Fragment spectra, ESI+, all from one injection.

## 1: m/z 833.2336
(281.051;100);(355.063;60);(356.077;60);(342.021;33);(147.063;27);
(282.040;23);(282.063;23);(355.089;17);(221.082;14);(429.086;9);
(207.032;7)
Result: Likely siloxane background ion. (p = 0.95). It comes off at 2146 s.

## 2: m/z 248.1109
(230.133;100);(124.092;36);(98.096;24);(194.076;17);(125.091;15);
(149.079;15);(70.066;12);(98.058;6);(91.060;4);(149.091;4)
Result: Low-mass fragments fit 98.096 C6H12N+, 70.066 C4H8N+. No formula scored well. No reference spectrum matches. It comes off at 2152 s.

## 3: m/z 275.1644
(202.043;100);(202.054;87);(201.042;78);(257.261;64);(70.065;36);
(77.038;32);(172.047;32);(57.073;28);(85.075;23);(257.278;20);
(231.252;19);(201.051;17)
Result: Low-mass fragments fit 85.075 C4H9N2+, 70.065 C4H8N+. No formula scored well. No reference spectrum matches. It comes off at 2152 s.

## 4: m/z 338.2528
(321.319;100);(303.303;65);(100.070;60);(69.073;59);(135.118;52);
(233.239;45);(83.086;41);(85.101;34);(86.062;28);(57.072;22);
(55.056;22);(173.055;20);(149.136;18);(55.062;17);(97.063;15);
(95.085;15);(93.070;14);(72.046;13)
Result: Low-mass fragments fit 135.118 C10H15+, 93.070 C7H9+, 85.101 C6H13+, 83.086 C6H11+. No formula scored well. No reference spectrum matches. It comes off at 2152 s.

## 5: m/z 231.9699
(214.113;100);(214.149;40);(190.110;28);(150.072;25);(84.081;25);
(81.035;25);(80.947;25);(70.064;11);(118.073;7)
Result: No formula scored well. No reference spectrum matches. It comes off at 2152 s.

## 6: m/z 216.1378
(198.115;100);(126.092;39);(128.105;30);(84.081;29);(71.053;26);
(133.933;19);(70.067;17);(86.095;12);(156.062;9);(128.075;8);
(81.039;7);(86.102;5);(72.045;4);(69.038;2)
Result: Low-mass fragments fit 84.081 C5H10N+. No formula scored well. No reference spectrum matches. It comes off at 2163 s.

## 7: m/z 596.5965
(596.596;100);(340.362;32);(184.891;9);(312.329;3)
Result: Ion formula C38H78NO3+; adduct and structure open. It comes off at 2163 s.

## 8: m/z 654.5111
(311.296;100) "C20H39O2+";(654.514;20) "C34H72NO10+ (precursor)";(637.471;7);(311.265;5);(283.262;5) "C18H35O2+";
(637.495;2);(198.864;1)
Result: Tentative composition C34H72NO10+. A better scan would help confirm this. (p = 0.70). It comes off at 2167 s.
Chance of each structure for C34H68O10 [M+NH4]+: CCCCCCCCCCCCCCCCCC(=O)OCCOCCOCCOCCOCCOCCOCCOCCO, p=0.23; none of these, p=0.77

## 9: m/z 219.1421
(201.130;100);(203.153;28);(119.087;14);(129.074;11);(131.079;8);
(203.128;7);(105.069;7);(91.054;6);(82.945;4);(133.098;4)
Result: Tentative composition C10H20NO4+. What was isolated is the M+1 isotope of that ion. It comes off at 2168 s.

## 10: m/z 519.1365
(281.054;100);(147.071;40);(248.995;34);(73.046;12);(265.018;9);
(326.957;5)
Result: Likely siloxane background ion. (p = 0.95). It comes off at 2173 s.

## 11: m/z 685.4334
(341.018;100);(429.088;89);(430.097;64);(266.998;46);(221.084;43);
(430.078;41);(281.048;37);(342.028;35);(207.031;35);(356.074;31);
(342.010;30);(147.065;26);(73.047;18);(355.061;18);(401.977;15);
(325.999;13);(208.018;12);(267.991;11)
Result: Tentative composition C42H63NaO4P+. This ion alone may not settle the call. It comes off at 2179 s.

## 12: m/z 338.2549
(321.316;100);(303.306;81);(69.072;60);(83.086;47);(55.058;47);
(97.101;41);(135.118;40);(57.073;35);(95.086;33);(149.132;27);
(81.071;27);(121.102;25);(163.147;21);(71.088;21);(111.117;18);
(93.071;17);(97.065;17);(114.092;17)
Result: Low-mass fragments fit 135.118 C10H15+, 121.102 C9H13+, 111.117 C8H15+, 97.101 C7H13+, 95.086 C7H11+, 93.071 C7H9+, 83.086 C6H11+, 81.071 C6H9+. No formula scored well. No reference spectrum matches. It comes off at 2182 s.

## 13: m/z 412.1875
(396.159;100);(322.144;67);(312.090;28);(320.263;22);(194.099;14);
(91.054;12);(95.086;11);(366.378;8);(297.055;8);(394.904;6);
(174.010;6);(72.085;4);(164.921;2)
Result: Low-mass fragments fit 95.086 C7H11+, 91.054 C7H7+. No formula scored well. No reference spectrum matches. It comes off at 2182 s.

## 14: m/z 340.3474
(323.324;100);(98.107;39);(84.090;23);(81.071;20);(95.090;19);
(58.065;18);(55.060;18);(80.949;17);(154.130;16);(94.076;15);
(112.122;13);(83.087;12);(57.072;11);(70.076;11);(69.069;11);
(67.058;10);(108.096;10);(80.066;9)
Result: Tentative composition C22H44NO+. What was isolated is the M+2 isotope of that ion. It comes off at 2184 s.

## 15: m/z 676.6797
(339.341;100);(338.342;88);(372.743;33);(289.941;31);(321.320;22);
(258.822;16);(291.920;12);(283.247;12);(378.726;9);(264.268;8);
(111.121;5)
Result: Tentative composition C44H87N2O2+. What was isolated is the M+1 isotope of that ion. It comes off at 2187 s.

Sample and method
Source given for the study: vinegar
Acquired on: Agilent 5977B,  TripleTOF5600
Material: commercial vinegar
Project: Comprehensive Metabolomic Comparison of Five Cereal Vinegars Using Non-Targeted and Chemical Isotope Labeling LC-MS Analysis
Tags: GC-MS, LC-MS
